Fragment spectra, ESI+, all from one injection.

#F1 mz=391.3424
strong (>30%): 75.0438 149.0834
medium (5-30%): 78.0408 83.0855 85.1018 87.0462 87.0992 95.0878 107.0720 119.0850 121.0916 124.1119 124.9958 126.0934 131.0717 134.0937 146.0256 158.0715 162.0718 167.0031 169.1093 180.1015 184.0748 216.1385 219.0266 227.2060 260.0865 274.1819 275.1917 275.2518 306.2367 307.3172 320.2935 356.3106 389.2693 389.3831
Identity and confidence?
Low-mass fragments fit 126.0934 C7H12NO+, 85.1018 C6H13+, 83.0855 C6H11+, 75.0438 C3H7O2+. Observed at 4.2 min.

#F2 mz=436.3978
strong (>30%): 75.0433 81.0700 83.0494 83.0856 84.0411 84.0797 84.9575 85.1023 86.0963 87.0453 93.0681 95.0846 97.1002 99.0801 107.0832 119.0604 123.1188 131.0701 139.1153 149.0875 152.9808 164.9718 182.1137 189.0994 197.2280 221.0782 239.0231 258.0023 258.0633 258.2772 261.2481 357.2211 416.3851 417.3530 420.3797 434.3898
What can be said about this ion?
Low-mass fragments fit 123.1188 C9H15+, 97.1002 C7H13+, 87.0453 C4H7O2+, 86.0963 C5H12N+, 85.1023 C6H13+, 84.0797 C5H10N+, 83.0856 C6H11+, 75.0433 C3H7O2+. Observed at 4.2 min.

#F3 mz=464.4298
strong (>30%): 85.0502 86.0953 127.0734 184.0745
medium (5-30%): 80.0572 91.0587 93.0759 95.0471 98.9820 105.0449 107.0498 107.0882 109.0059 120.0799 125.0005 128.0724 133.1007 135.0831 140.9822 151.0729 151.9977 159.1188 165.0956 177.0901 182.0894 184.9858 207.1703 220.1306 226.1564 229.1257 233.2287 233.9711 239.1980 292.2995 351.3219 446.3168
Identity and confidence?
Low-mass fragments fit 128.0724 C6H10NO2+, 86.0953 C5H12N+. Observed at 4.2 min.

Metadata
Organism or sample type: Mus musculus
Acquired on: maXis
Title: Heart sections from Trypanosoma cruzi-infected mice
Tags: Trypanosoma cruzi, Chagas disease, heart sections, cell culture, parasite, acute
